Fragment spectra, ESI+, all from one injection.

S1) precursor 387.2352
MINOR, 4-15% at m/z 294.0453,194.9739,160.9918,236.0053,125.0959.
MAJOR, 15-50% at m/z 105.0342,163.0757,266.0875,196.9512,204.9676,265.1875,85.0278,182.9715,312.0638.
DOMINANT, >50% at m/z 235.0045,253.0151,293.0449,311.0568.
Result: Likely calcium adduct ion: CaC18H39N2O2S+. Confidence 0.51. Elutes at 276 s.

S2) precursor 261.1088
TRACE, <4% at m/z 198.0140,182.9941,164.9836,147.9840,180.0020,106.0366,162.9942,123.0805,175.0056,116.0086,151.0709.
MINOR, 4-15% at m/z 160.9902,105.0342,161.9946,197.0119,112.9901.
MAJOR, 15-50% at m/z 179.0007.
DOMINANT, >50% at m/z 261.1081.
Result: Likely calcium adduct ion: CaC10H23NO2S+. Confidence 0.59. Elutes at 272 s.

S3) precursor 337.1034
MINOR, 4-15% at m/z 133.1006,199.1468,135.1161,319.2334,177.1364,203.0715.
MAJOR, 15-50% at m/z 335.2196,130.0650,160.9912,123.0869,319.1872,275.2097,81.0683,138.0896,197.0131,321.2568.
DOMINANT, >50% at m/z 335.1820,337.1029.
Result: Ion formula probably C18H18NaO5+. Another ion of the same compound would help confirm this. Elutes at 269 s.

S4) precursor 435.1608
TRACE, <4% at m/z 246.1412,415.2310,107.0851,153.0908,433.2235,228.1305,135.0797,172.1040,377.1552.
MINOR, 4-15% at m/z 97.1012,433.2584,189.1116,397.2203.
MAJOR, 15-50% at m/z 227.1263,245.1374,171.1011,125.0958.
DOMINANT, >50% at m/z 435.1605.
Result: Ion formula probably C20H28NaO9+. A better scan would help confirm this. Confidence 0.63. Elutes at 283 s.
Annotated peaks: 435.1605 C20H28NaO9+ precursor | 377.1552 C18H26NaO7+ loss of C2H2O2 | 189.1116 C9H17O4+ | 97.1012 C7H13+

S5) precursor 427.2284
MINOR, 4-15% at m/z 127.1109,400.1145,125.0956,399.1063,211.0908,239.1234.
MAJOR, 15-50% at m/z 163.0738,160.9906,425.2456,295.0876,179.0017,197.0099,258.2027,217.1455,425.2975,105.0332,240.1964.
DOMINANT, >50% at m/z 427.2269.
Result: Ion formula probably C20H36NaO8+. A better scan would help confirm this. Elutes at 275 s.

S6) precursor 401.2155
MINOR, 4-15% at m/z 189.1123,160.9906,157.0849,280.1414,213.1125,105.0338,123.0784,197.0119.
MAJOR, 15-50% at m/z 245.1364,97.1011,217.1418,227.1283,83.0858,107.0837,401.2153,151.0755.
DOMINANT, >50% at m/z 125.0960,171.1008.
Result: Ion formula probably C20H33O8+. Another ion of the same compound would help confirm this. Confidence 0.77. Elutes at 274 s.
Annotated peaks: 401.2153 C20H33O8+ precursor | 245.1364 C12H21O5+ loss of C8H12O3 | 227.1283 C12H19O4+ loss of C8H14O4 | 217.1418 C11H21O4+ loss of C9H12O4 | 213.1125 C11H17O4+ loss of C9H16O4 | 189.1123 C9H17O4+ | 171.1008 C9H15O3+ | 157.0849 C8H13O3+ | 151.0755 C9H11O2+ | 125.0960 C8H13O+ | 105.0338 C7H5O+ | 97.1011 C7H13+ | 83.0858 C6H11+

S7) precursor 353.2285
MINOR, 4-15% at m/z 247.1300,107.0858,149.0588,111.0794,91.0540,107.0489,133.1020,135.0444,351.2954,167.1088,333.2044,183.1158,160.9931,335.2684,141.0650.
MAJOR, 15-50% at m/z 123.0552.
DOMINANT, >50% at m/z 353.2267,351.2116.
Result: Ion formula probably C18H34NaO5+. A better scan would help confirm this. Elutes at 304 s.

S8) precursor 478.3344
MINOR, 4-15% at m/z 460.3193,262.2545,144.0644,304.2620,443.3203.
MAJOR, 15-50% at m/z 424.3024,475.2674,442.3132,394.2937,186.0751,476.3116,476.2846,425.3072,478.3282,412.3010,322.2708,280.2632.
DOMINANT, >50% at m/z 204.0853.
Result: Likely formula C24H47NO8 ([M+H]+, ion C24H48NO8+). A better scan would help confirm this. Confidence 0.88. Elutes at 309 s.
Annotated peaks: 442.3132 C24H44NO6+ loss of 2 H2O | 280.2632 C18H34NO+ loss of C6H14O7 | 262.2545 C18H32N+ | 204.0853 C8H14NO5+ | 186.0751 C8H12NO4+ | 144.0644 C6H10NO3+

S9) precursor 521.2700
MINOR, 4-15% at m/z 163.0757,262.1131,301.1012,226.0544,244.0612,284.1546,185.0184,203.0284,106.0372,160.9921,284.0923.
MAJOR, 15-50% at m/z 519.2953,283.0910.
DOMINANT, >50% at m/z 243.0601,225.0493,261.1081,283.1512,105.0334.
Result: Ion formula probably C26H42NaO9+. A better scan would help confirm this. Some main peaks are unassigned, so the spectrum may be mixed. Elutes at 276 s.

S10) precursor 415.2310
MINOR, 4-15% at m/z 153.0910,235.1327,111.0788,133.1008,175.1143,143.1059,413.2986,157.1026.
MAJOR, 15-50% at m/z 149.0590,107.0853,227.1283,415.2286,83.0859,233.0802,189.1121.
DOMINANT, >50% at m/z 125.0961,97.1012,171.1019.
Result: Ion formula probably C21H35O8+. A better scan would help confirm this. Confidence 0.76. Elutes at 284 s.
Annotated peaks: 235.1327 C14H19O3+ loss of C7H16O5 | 227.1283 C12H19O4+ loss of C9H16O4 | 189.1121 C9H17O4+ | 175.1143 C12H15O+ | 171.1019 C9H15O3+ | 157.1026 C12H13+ | 153.0910 C9H13O2+ | 149.0590 C9H9O2+ | 143.1059 C8H15O2+ | 133.1008 C10H13+ | 125.0961 C8H13O+ | 111.0788 C7H11O+ | 107.0853 C8H11+ | 97.1012 C7H13+ | 83.0859 C6H11+

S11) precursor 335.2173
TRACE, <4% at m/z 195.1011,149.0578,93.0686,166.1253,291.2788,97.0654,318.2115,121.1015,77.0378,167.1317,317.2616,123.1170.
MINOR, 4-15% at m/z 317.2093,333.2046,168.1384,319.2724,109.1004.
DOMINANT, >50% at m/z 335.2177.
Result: Ion formula probably C18H32NaO4+. Another ion of the same compound would help confirm this. Confidence 0.72. Elutes at 311 s.
Annotated peaks: 335.2177 C18H32NaO4+ precursor | 317.2093 C18H30NaO3+ loss of H2O | 149.0578 C7H10NaO2+ loss of C11H22O2 | 123.1170 C9H15+ | 121.1015 C9H13+ | 97.0654 C6H9O+

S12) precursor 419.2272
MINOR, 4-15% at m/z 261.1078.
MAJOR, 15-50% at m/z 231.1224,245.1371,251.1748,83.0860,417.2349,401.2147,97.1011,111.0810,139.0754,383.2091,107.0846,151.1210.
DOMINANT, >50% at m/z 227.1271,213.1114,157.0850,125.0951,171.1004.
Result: Ion formula probably C20H35O9+. Elutes at 274 s.
Annotated peaks: 401.2147 C20H33O8+ loss of H2O | 383.2091 C20H31O7+ loss of 2 H2O | 245.1371 C12H21O5+ loss of C8H14O4 | 231.1224 C11H19O5+ loss of C9H16O4 | 227.1271 C12H19O4+ loss of C8H16O5 | 213.1114 C11H17O4+ | 171.1004 C9H15O3+ | 157.0850 C8H13O3+ | 139.0754 C8H11O2+ | 125.0951 C8H13O+ | 111.0810 C7H11O+ | 107.0846 C8H11+ | 97.1011 C7H13+ | 83.0860 C6H11+

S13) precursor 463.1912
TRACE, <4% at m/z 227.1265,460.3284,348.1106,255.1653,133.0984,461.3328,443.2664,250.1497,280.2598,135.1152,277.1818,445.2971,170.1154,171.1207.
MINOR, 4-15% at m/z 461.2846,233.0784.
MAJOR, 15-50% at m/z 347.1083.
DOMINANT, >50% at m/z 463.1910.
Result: Likely formula C22H32O9 ([M+Na]+, ion C22H32NaO9+). A better scan would help confirm this. Confidence 0.78. Elutes at 316 s.
Annotated peaks: 463.1910 C22H32NaO9+ precursor | 347.1083 C16H20NaO7+ loss of C6H12O2 | 277.1818 C17H25O3+ loss of C5H7NaO6 | 233.0784 C11H14NaO4+

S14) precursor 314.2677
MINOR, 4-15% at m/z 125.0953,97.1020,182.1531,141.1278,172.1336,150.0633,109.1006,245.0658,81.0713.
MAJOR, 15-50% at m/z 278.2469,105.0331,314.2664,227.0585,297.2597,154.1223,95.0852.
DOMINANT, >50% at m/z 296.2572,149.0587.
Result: Likely formula C18H35NO3 ([M+H]+, ion C18H36NO3+). Confidence 0.81. Elutes at 287 s.
Annotated peaks: 314.2664 C18H36NO3+ precursor | 296.2572 C18H34NO2+ loss of H2O | 278.2469 C18H32NO+ loss of 2 H2O | 182.1531 C11H20NO+ loss of C7H16O2 | 172.1336 C9H18NO2+ loss of C9H18O | 154.1223 C9H16NO+ loss of C9H20O2 | 141.1278 C9H17O+ loss of C9H19NO2 | 125.0953 C8H13O+ loss of C10H23NO2 | 109.1006 C8H13+ | 105.0331 C7H5O+ | 97.1020 C7H13+ | 95.0852 C7H11+ | 81.0713 C6H9+

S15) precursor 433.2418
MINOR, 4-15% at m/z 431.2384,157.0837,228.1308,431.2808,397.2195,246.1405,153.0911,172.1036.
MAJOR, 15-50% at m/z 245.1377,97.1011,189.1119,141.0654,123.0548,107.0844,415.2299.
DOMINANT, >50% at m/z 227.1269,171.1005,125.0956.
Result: Ion formula probably C21H37O9+. Elutes at 289 s.
Annotated peaks: 415.2299 C21H35O8+ loss of H2O | 397.2195 C21H33O7+ loss of 2 H2O | 245.1377 C12H21O5+ loss of C9H16O4 | 227.1269 C12H19O4+ | 189.1119 C9H17O4+ | 171.1005 C9H15O3+ | 153.0911 C9H13O2+ | 125.0956 C8H13O+ | 107.0844 C8H11+ | 97.1011 C7H13+

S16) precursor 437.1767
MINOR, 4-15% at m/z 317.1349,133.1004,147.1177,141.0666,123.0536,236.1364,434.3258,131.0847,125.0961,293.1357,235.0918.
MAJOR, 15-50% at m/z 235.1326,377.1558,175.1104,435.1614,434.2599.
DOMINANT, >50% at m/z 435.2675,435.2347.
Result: Ion formula probably C20H30NaO9+. A better scan would help confirm this. Elutes at 285 s.

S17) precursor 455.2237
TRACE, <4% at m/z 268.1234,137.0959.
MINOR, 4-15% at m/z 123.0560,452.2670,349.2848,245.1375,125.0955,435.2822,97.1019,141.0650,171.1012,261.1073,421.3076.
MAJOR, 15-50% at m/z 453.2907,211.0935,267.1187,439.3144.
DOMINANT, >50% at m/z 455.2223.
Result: The ion is C21H36NaO9+. A better scan would help confirm this. Elutes at 285 s.

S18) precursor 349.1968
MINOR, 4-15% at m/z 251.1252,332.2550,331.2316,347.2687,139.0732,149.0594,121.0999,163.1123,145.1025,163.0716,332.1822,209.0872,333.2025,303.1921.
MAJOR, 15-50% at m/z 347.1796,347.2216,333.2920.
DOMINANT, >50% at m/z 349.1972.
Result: Losses from the precursor: CH2O2 to 303.1921. Elutes at 306 s.

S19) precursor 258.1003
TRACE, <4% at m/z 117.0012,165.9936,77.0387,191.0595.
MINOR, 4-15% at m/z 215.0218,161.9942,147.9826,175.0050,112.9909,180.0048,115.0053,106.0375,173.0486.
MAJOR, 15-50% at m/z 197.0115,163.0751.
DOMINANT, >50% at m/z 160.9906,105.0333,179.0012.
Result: Reads as metal adduct ion. Confidence 0.55. Elutes at 271 s.

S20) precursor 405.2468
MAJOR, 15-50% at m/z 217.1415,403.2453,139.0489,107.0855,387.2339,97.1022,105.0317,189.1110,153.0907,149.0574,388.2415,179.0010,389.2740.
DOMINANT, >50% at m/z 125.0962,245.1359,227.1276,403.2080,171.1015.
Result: Ion formula probably C20H37O8+. Elutes at 279 s.
Annotated peaks: 227.1276 C12H19O4+ loss of C8H18O4 | 217.1415 C11H21O4+ loss of C9H16O4 | 189.1110 C9H17O4+ | 171.1015 C9H15O3+ | 153.0907 C9H13O2+ | 125.0962 C8H13O+ | 107.0855 C8H11+ | 97.1022 C7H13+

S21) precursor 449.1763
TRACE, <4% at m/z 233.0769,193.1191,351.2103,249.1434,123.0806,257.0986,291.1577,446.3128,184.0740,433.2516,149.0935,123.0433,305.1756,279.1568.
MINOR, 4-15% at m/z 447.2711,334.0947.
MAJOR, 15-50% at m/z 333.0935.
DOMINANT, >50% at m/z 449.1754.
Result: Ion formula probably C21H30NaO9+. A better scan would help confirm this. Confidence 0.71. Elutes at 300 s.
Annotated peaks: 449.1754 C21H30NaO9+ precursor | 333.0935 C15H18NaO7+ loss of C6H12O2 | 257.0986 C10H18NaO6+ loss of C11H12O3 | 233.0769 C11H14NaO4+ | 193.1191 C10H18NaO2+ | 149.0935 C8H14NaO+ | 123.0806 C8H11O+

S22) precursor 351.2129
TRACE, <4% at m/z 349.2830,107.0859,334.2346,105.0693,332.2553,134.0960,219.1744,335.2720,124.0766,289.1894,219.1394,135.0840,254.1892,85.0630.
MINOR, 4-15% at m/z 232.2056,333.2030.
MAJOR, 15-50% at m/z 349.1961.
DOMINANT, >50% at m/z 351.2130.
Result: Ion formula probably C18H32NaO5+. A better scan would help confirm this. Elutes at 293 s.

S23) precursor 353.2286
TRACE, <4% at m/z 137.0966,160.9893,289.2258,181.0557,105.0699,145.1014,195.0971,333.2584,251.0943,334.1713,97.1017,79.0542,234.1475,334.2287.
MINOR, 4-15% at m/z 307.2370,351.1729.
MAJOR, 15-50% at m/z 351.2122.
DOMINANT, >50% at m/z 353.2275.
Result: Ion formula probably C18H34NaO5+. A better scan would help confirm this. Elutes at 278 s.

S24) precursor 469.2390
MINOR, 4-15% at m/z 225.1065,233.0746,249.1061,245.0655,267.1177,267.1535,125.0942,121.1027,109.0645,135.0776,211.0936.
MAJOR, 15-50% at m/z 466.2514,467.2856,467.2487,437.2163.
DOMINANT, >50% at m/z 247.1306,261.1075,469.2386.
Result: Losses from the precursor: CH4O to 437.2163. By mass alone: 121.1027 C9H13+. Elutes at 299 s.

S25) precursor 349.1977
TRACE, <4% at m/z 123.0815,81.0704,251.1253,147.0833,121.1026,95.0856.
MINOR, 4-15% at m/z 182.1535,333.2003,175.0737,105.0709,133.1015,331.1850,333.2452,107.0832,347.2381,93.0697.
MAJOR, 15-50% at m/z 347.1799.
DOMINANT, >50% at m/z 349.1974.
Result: Tentative formulas, best first: C15H29N2O7+ (score 0.51, explains 78%); C16H33N2O2S2+ (score 0.22, explains 80%). The first would be C15H28N2O7 as [M+H]+. If C15H29N2O7+: main product ions: 331.1850 C15H27N2O6+, 251.1253 C9H19N2O6+, 182.1535 C11H20NO+, 175.0737 C6H11N2O4+, 133.1015 C10H13+, 123.0815 C8H11O+, 121.1026 C9H13+, 107.0832 C3H11N2O2+, 105.0709 C8H9+, 95.0856 C7H11+, 93.0697 C7H9+, 81.0704 C6H9+. Losses from the precursor: H2O to 331.1850. Elutes at 269 s.

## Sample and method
Organism: Homo sapiens
Instrument: maXis
Method: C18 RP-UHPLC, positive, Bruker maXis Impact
Treatment: after probiotic supplement
Clinical group: pregnant
Material: rectal swab
Dataset: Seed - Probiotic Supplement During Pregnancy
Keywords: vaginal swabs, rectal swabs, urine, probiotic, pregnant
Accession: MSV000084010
